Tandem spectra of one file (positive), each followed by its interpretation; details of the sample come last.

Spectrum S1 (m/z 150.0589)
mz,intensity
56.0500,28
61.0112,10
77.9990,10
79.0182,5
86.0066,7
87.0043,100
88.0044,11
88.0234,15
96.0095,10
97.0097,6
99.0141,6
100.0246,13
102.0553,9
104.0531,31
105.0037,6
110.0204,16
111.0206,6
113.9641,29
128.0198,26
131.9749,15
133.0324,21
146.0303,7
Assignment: Composition C5H12NO2S+; not identified further. Some main peaks are unassigned, so the spectrum may be mixed. Observed at 2.4 min.

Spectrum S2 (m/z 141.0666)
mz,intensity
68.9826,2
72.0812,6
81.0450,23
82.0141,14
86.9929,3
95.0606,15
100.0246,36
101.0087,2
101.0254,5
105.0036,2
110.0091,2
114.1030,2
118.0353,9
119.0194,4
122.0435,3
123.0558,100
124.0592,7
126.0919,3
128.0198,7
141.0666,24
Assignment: [M+H]+ of C6H8N2O2, probably imidazole propionate, O=C(O)CCc1c[nH]cn1. Confidence 0.75. Observed at 0.3 min.
Possible structures for C6H8N2O2 [M+H]+ (probability): imidazole propionate, O=C(O)CCc1c[nH]cn1 75%; 2-(1,2-dihydropyrazin-2-yl)acetic acid, O=C(O)CC1C=NC=CN1 9%; other 16%
Annotated peaks: 81.0450 C4H5N2+ (*Cc1c[nH]cn1); 95.0606 C5H7N2+ (loss of CH2O2); 123.0558 C6H7N2O+ (loss of H2O); 141.0666 C6H9N2O2+ precursor

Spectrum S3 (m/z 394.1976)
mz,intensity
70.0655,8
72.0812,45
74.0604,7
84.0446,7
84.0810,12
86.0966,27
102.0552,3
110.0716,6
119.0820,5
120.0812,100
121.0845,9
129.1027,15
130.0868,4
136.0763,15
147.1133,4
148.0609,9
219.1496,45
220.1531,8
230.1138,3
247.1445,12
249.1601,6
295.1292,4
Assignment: Tentatively Val-Phe-Glu, CC(C)C(N)C(=O)NC(Cc1ccccc1)C(=O)NC(CCC(=O)O)C(=O)O or a related isomer (C19H27N3O6, [M+H]+). Confidence 0.54. Observed at 1.5 min.
Possible structures for C19H27N3O6 [M+H]+ (probability): Val-Phe-Glu, CC(C)C(N)C(=O)NC(Cc1ccccc1)C(=O)NC(CCC(=O)O)C(=O)O 54%; other 46%
Annotated peaks: 70.0655 C4H8N+; 72.0812 C4H10N+; 74.0604 C3H8NO+; 84.0446 C4H6NO+; 84.0810 C5H10N+; 86.0966 C5H12N+; 110.0716 C5H8N3+; 119.0820 C4H11N2O2+; 120.0812 C8H10N+; 129.1027 C6H13N2O+; 130.0868 C6H12NO2+; 136.0763 C8H10NO+; 148.0609 C5H10NO4+; 219.1496 C13H19N2O+ (loss of C6H9NO5); 247.1445 C14H19N2O2+ (loss of C5H9NO4); 249.1601 C14H21N2O2+ (loss of C5H7NO4); 295.1292 C14H19N2O5+ (loss of C5H9NO)

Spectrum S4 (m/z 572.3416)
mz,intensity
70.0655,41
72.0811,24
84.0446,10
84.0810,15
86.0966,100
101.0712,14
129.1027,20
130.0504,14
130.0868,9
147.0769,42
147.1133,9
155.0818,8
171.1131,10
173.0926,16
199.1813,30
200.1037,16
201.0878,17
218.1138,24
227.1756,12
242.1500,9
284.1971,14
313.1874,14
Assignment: Best ion formula, uncertain: C25H46N7O8+. Confidence 0.69. Observed at 1.7 min.
Annotated peaks: 70.0655 C4H8N+; 72.0811 C4H10N+; 84.0446 C4H6NO+; 84.0810 C5H10N+; 86.0966 C5H12N+; 101.0712 C4H9N2O+; 129.1027 C6H13N2O+; 130.0504 C5H8NO3+; 130.0868 C6H12NO2+; 147.0769 C5H11N2O3+; 147.1133 C6H15N2O2+; 155.0818 C7H11N2O2+; 171.1131 C8H15N2O2+; 173.0926 C7H13N2O3+; 199.1813 C11H23N2O+; 200.1037 C8H14N3O3+; 201.0878 C8H13N2O4+; 218.1138 C8H16N3O4+; 227.1756 C12H23N2O2+; 242.1500 C11H20N3O3+; 284.1971 C14H26N3O3+

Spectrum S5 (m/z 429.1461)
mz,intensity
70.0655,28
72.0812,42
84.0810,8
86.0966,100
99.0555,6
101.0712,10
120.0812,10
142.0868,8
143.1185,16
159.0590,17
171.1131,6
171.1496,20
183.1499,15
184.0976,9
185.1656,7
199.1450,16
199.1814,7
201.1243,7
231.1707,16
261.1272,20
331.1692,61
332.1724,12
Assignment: Best ion formula, uncertain: C15H30N2O8PS+. Confidence 0.68. Observed at 2.4 min.
Possible structures for C15H29N2O8PS [M+H]+ (probability): butanoyl-4'-phosphopantetheine, CCCC(=O)SCCNC(=O)CCNC(=O)C(O)C(C)(C)COP(=O)(O)O 23%; other 77%
Annotated peaks: 70.0655 C4H8N+; 72.0812 C4H10N+; 84.0810 C5H10N+; 86.0966 C5H12N+; 99.0555 C4H7N2O+; 101.0712 C4H9N2O+; 120.0812 C8H10N+; 142.0868 C7H12NO2+; 143.1185 C7H15N2O+; 159.0590 C6H11N2OS+; 171.1131 C8H15N2O2+; 171.1496 C9H19N2O+; 183.1499 C10H19N2O+; 184.0976 C9H14NO3+; 185.1656 C10H21N2O+; 199.1450 C10H19N2O2+; 199.1814 C11H23N2O+; 201.1243 C9H17N2O3+; 231.1707 C11H23N2O3+ (loss of C4H7O5PS); 261.1272 C11H21N2O3S+ (loss of C4H9O5P); 331.1692 C15H27N2O4S+ (loss of H3PO4)

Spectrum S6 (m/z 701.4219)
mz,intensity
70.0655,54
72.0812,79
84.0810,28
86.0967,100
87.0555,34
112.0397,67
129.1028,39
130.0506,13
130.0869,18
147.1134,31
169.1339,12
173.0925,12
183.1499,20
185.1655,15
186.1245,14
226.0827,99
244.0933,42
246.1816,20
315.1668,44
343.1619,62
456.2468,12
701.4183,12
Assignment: Small ions: 173.0925 C7H13N2O3+, 169.1339 C9H17N2O+, 147.1134 C6H15N2O2+, 130.0869 C6H12NO2+, 130.0506 C5H8NO3+, 129.1028 C6H13N2O+, 112.0397 C5H6NO2+, 87.0555 C3H7N2O+, 86.0967 C5H12N+, 84.0810 C5H10N+, 72.0812 C4H10N+, 70.0655 C4H8N+. Often a marker: 84.0810 (lysine or pipecolate immonium), 70.0655 (proline immonium); isomers are possible. Observed at 2.0 min.

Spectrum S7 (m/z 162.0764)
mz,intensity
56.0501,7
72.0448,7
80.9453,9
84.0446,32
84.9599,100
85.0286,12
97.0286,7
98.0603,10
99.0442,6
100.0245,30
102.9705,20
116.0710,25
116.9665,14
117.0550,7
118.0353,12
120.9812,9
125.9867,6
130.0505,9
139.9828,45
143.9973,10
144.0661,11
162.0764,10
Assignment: Best ion formula, uncertain: C6H12NO4+. This spectrum alone may not be enough to confirm it. Some main peaks are unassigned, so the spectrum may be mixed. Observed at 0.9 min.

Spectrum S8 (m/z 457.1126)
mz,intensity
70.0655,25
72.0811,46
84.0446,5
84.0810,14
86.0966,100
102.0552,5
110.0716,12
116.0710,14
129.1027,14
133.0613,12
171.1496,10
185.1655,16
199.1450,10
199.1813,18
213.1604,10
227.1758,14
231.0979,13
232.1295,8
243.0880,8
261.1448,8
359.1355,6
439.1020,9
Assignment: Tentatively flavin mononucleotide, Cc1cc2nc3c(O)nc(=O)nc-3n(CC(O)C(O)C(O)COP(=O)(O)O)c2cc1C (C17H21N4O9P, [M+H]+). Class: Pteridines and derivatives. Confidence 0.54. Observed at 1.8 min.
Possible structures for C17H21N4O9P [M+H]+ (probability): flavin mononucleotide, Cc1cc2nc3c(O)nc(=O)nc-3n(CC(O)C(O)C(O)COP(=O)(O)O)c2cc1C 54%; Cc1cc2nc3c(=O)[nH]c(=O)nc-3n(CC(O)C(OP(=O)(O)O)C(O)CO)c2cc1C 11%; Cc1cc2nc3c(=O)[nH]c(=O)nc-3n(CC(O)C(O)C(CO)OP(=O)(O)O)c2cc1C 7%; Cc1ccc2c(nc3c(=O)[nH]c(=O)nc-3n2CC(O)C(O)C(O)COP(=O)(O)O)c1C 6%; Cc1cc2nc3c(=O)n(P(=O)(O)O)c(=O)nc-3n(CC(O)C(O)C(O)CO)c2cc1C 5%; other 17%
Annotated peaks: 70.0655 C4H8N+; 72.0811 C4H10N+; 84.0446 C4H6NO+; 84.0810 C5H10N+; 86.0966 C5H12N+; 102.0552 C4H8NO2+; 110.0716 C5H8N3+; 116.0710 C5H10NO2+; 129.1027 C6H13N2O+; 133.0613 C4H9N2O3+; 231.0979 C9H15N2O5+; 232.1295 C9H18N3O4+; 359.1355 C17H19N4O5+ (loss of H3PO4); 439.1020 C17H20N4O8P+ (loss of H2O)

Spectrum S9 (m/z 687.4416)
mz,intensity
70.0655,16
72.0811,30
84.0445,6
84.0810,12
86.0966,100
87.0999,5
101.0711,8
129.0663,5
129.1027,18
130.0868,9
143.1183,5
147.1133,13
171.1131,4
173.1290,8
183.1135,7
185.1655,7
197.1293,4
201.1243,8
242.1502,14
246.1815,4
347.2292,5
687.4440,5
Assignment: Likely formula C31H58N8O9 ([M+H]+, ion C31H59N8O9+). Class: Carboxylic acids and derivatives. Confidence 0.90. Observed at 1.8 min.
Possible structures for C31H58N8O9 [M+H]+ (probability): CCC(C)C(N)C(=O)NC(CCC(N)=O)C(=O)NC(C(=O)NC(C(=O)NC(C(=O)NC(CCCCN)C(=O)O)C(C)C)C(C)O)C(C)C (in silico) 10%; other 90%
Annotated peaks: 70.0655 C4H8N+; 72.0811 C4H10N+; 84.0445 C4H6NO+; 84.0810 C5H10N+; 86.0966 C5H12N+; 101.0711 C4H9N2O+; 129.0663 C5H9N2O2+; 129.1027 C6H13N2O+; 130.0868 C6H12NO2+; 143.1183 C7H15N2O+; 147.1133 C6H15N2O2+; 171.1131 C8H15N2O2+; 173.1290 C8H17N2O2+; 183.1135 C9H15N2O2+; 185.1655 C10H21N2O+; 197.1293 C10H17N2O2+; 201.1243 C9H17N2O3+; 242.1502 C11H20N3O3+; 246.1815 C11H24N3O3+; 347.2292 C15H31N4O5+; 687.4440 C31H59N8O9+ precursor

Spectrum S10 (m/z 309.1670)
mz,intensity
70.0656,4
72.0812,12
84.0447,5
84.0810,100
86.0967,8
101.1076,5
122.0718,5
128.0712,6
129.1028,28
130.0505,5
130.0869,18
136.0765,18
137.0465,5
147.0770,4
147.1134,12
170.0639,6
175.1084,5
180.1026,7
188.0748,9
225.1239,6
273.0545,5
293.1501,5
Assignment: Likely formula C12H24N2O7 ([M+H]+, ion C12H25N2O7+). Confidence 0.88. Observed at 0.3 min.
Annotated peaks: 70.0656 C4H8N+; 72.0812 C4H10N+; 84.0447 C4H6NO+; 84.0810 C5H10N+; 86.0967 C5H12N+; 101.1076 C5H13N2+; 128.0712 C6H10NO2+ (loss of C6H15NO5); 129.1028 C6H13N2O+ (loss of C6H12O6); 130.0505 C5H8NO3+ (loss of C7H17NO4); 130.0869 C6H12NO2+ (loss of C6H13NO5); 136.0765 C8H10NO+ (loss of C4H15NO6); 147.0770 C5H11N2O3+ (loss of C7H14O4); 147.1134 C6H15N2O2+ (loss of C6H10O5); 175.1084 C7H15N2O3+ (loss of C5H10O4); 180.1026 C10H14NO2+ (loss of C2H11NO5); 225.1239 C11H17N2O3+ (loss of CH8O4)

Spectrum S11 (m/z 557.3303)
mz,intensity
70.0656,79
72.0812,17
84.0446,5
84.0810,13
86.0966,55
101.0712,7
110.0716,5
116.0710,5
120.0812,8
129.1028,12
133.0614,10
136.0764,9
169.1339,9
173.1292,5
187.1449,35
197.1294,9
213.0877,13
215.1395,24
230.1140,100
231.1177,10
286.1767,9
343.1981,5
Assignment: Likely formula C25H44N6O8 ([M+H]+, ion C25H45N6O8+). Confidence 0.87. Observed at 2.0 min.
Annotated peaks: 70.0656 C4H8N+; 72.0812 C4H10N+; 84.0446 C4H6NO+; 84.0810 C5H10N+; 86.0966 C5H12N+; 101.0712 C4H9N2O+; 110.0716 C5H8N3+; 116.0710 C5H10NO2+; 120.0812 C8H10N+; 129.1028 C6H13N2O+; 133.0614 C4H9N2O3+; 136.0764 C8H10NO+; 169.1339 C9H17N2O+; 173.1292 C8H17N2O2+; 187.1449 C9H19N2O2+; 197.1294 C10H17N2O2+; 213.0877 C9H13N2O4+; 215.1395 C10H19N2O3+; 230.1140 C9H16N3O4+; 286.1767 C13H24N3O4+; 343.1981 C15H27N4O5+

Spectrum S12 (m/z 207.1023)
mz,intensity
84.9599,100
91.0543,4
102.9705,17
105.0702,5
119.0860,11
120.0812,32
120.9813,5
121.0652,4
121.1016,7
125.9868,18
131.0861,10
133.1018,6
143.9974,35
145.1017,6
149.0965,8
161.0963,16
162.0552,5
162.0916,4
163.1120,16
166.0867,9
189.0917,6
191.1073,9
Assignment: Likely calcium adduct ion: CaC6H19N2O3+. Confidence 0.60. Observed at 2.3 min.

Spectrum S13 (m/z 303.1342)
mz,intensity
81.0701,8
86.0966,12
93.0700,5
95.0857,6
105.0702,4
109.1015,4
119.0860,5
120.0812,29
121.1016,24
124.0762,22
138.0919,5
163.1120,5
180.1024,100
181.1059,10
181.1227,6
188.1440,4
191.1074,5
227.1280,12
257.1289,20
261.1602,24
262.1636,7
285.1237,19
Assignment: Composition C16H19N2O4+; not identified further. A better scan would help confirm this. Confidence 0.95. Observed at 3.0 min.
Annotated peaks: 81.0701 C6H9+; 86.0966 C5H12N+; 93.0700 C7H9+; 95.0857 C7H11+; 105.0702 C8H9+ (loss of C8H10N2O4); 109.1015 C8H13+ (loss of C8H6N2O4); 119.0860 C9H11+ (loss of C7H8N2O4); 120.0812 C8H10N+ (loss of C8H9NO4); 121.1016 C9H13+ (loss of C7H6N2O4); 124.0762 C7H10NO+ (loss of C9H9NO3); 138.0919 C8H12NO+ (loss of C8H7NO3); 163.1120 C11H15O+ (loss of C5H4N2O3); 180.1024 C10H14NO2+ (loss of C6H5NO2); 188.1440 C13H18N+ (loss of C3HNO4); 191.1074 C12H15O2+ (loss of C4H4N2O2); 257.1289 C15H17N2O2+ (loss of CH2O2); 285.1237 C16H17N2O3+ (loss of H2O)

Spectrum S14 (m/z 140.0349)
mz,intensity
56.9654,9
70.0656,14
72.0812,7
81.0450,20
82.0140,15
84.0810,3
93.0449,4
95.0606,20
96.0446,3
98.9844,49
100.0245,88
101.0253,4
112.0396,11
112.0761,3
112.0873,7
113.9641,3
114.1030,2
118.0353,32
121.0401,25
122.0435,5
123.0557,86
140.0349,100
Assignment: Best ion formula, uncertain: C6H6NO3+. This spectrum alone may not be enough to confirm it. Some main peaks are unassigned, so the spectrum may be mixed. Observed at 0.4 min.

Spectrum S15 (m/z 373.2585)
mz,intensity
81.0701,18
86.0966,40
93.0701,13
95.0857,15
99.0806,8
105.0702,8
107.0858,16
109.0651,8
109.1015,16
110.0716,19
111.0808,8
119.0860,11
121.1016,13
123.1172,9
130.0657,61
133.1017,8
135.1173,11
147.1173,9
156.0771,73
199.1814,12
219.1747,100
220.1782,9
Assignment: Small ions: 156.0771 C6H10N3O2+, 147.1173 C11H15+, 135.1173 C10H15+, 133.1017 C10H13+, 130.0657 C9H8N+, 123.1172 C9H15+, 121.1016 C9H13+, 119.0860 C9H11+, 111.0808 C7H11O+, 110.0716 C5H8N3+, 109.1015 C8H13+, 109.0651 C7H9O+, 107.0858 C8H11+, 105.0702 C8H9+, 99.0806 C6H11O+, 95.0857 C7H11+, 93.0701 C7H9+, 86.0966 C5H12N+, 81.0701 C6H9+. Often a marker: 130.0657 (indole methylene), 110.0716 (histidine immonium), 86.0966 (leucine or isoleucine immonium); isomers are possible. Observed at 3.1 min.

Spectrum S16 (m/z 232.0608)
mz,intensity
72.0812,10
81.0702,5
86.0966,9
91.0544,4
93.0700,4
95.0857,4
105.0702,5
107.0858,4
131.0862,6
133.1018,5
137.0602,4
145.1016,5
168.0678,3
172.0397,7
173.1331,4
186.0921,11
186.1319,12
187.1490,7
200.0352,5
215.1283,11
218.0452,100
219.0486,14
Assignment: Best ion formula, uncertain: C12H10NO4+. Confidence 0.59. Observed at 3.0 min.
Annotated peaks: 172.0397 C10H6NO2+ (loss of C2H4O2); 200.0352 C11H6NO3+ (loss of CH4O); 218.0452 C11H8NO4+ (loss of CH2)

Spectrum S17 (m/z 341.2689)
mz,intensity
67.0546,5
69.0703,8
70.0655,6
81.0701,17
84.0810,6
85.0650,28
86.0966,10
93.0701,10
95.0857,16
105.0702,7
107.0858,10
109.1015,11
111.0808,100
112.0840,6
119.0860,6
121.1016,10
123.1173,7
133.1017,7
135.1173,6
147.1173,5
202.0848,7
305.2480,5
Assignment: Small ions: 135.1173 C10H15+, 133.1017 C10H13+, 123.1173 C9H15+, 121.1016 C9H13+, 119.0860 C9H11+, 111.0808 C7H11O+, 109.1015 C8H13+, 107.0858 C8H11+, 105.0702 C8H9+, 95.0857 C7H11+, 93.0701 C7H9+, 86.0966 C5H12N+, 85.0650 C5H9O+, 84.0810 C5H10N+, 81.0701 C6H9+, 70.0655 C4H8N+, 69.0703 C5H9+, 67.0546 C5H7+. Observed at 3.0 min.

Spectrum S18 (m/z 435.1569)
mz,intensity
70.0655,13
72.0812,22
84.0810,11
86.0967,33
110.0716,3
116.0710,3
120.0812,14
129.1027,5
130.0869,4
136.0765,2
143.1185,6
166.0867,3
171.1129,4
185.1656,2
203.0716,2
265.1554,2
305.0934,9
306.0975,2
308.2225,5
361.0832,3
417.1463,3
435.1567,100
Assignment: Likely formula C19H28N2O6S ([M+Na]+, ion C19H28N2NaO6S+). Another ion of the same compound would help confirm this. Confidence 0.87. Observed at 2.7 min.
Annotated peaks: 70.0655 C4H8N+; 72.0812 C4H10N+; 84.0810 C5H10N+; 86.0967 C5H12N+; 116.0710 C5H10NO2+; 120.0812 C8H10N+; 129.1027 C6H13N2O+; 130.0869 C6H12NO2+; 136.0765 C8H10NO+; 143.1185 C7H15N2O+; 166.0867 C9H12NO2+; 171.1129 C8H15N2O2+; 185.1656 C10H21N2O+; 265.1554 C14H21N2O3+ (loss of C5H7NaO3S); 305.0934 C13H18N2NaO3S+ (loss of C6H10O3); 361.0832 C15H18N2NaO5S+ (loss of C4H10O); 417.1463 C19H26N2NaO5S+ (loss of H2O); 435.1567 C19H28N2NaO6S+ precursor

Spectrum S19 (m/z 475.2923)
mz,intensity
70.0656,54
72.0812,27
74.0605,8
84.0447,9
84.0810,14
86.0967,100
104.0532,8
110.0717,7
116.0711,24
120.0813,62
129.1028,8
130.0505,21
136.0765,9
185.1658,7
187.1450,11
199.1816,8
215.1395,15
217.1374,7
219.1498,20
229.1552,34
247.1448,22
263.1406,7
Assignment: Best ion formula, uncertain: C25H39N4O5+. This spectrum alone may not be enough to confirm it. Confidence 0.53. Observed at 2.6 min.
Annotated peaks: 70.0656 C4H8N+; 72.0812 C4H10N+; 74.0605 C3H8NO+; 84.0447 C4H6NO+; 84.0810 C5H10N+; 86.0967 C5H12N+; 110.0717 C5H8N3+; 116.0711 C5H10NO2+; 120.0813 C8H10N+; 129.1028 C6H13N2O+; 130.0505 C5H8NO3+; 136.0765 C8H10NO+; 185.1658 C10H21N2O+; 187.1450 C9H19N2O2+; 199.1816 C11H23N2O+; 215.1395 C10H19N2O3+; 219.1498 C13H19N2O+; 229.1552 C11H21N2O3+; 247.1448 C14H19N2O2+; 263.1406 C14H19N2O3+

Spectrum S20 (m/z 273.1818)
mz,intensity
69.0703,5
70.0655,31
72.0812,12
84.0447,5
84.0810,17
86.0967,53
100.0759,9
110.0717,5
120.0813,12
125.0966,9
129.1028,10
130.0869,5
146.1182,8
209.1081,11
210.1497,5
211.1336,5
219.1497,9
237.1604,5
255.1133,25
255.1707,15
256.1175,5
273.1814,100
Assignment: Best ion formula, uncertain: C13H25N2O4+. Confidence 0.78. Observed at 2.0 min.
Annotated peaks: 69.0703 C5H9+; 70.0655 C4H8N+; 72.0812 C4H10N+; 84.0447 C4H6NO+ (loss of C9H19NO3); 84.0810 C5H10N+ (loss of C8H15NO4); 86.0967 C5H12N+ (loss of C8H13NO4); 100.0759 C5H10NO+ (loss of C8H15NO3); 120.0813 C8H10N+ (loss of C5H15NO4); 125.0966 C8H13O+ (loss of C5H12N2O3); 129.1028 C6H13N2O+ (loss of C7H12O3); 130.0869 C6H12NO2+ (loss of C7H13NO2); 146.1182 C7H16NO2+ (loss of C6H9NO2); 210.1497 C12H20NO2+ (loss of CH5NO2); 211.1336 C12H19O3+ (loss of CH6N2O); 219.1497 C13H19N2O+ (loss of 3 H2O); 237.1604 C13H21N2O2+ (loss of 2 H2O); 255.1707 C13H23N2O3+ (loss of H2O); 273.1814 C13H25N2O4+ precursor

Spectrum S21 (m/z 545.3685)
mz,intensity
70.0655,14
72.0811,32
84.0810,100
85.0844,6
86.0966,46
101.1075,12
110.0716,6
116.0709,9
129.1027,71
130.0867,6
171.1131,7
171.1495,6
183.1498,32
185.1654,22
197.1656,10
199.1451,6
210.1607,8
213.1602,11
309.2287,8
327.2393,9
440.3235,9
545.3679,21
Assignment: Likely formula C25H48N6O7 ([M+H]+, ion C25H49N6O7+). Confidence 0.81. Observed at 1.1 min.
Possible structures for C25H48N6O7 [M+H]+ (probability): CCC(C)C(NC(=O)C(NC(=O)C(NC(=O)C(N)CCCCN)C(C)C)C(C)C)C(=O)NC(CO)C(=O)O (in silico) 9%; CC(C)CC(NC(=O)C(NC(=O)C(NC(=O)C(N)CCCCN)C(C)C)C(C)C)C(=O)NC(CO)C(=O)O (in silico) 3%; other 88%
Annotated peaks: 70.0655 C4H8N+; 72.0811 C4H10N+; 84.0810 C5H10N+; 86.0966 C5H12N+; 101.1075 C5H13N2+; 110.0716 C5H8N3+; 116.0709 C5H10NO2+; 129.1027 C6H13N2O+; 130.0867 C6H12NO2+; 171.1131 C8H15N2O2+; 171.1495 C9H19N2O+; 183.1498 C10H19N2O+; 185.1654 C10H21N2O+; 197.1656 C11H21N2O+; 199.1451 C10H19N2O2+; 210.1607 C11H20N3O+; 213.1602 C11H21N2O2+; 327.2393 C16H31N4O3+; 440.3235 C22H42N5O4+ (loss of C3H7NO3); 545.3679 C25H49N6O7+ precursor

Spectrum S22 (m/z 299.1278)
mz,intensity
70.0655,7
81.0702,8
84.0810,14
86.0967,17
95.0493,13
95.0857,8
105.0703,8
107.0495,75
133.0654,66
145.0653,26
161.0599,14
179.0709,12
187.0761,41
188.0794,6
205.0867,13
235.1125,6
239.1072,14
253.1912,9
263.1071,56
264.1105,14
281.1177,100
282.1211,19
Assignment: Neutral losses: H2O to 281.1177, 2 H2O to 263.1071, C2H4O2 to 239.1072. Small ions: 107.0495 C7H7O+, 105.0703 C8H9+, 95.0857 C7H11+, 95.0493 C6H7O+, 86.0967 C5H12N+, 84.0810 C5H10N+, 81.0702 C6H9+, 70.0655 C4H8N+. Often a marker: 86.0967 (leucine or isoleucine immonium); isomers are possible. Observed at 2.7 min.

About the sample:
Species: Mus musculus
Instrument: Q-Exactive
Preparation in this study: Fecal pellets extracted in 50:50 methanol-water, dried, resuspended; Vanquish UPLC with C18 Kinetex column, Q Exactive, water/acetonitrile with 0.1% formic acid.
Material: feces
Project: assorted dataset
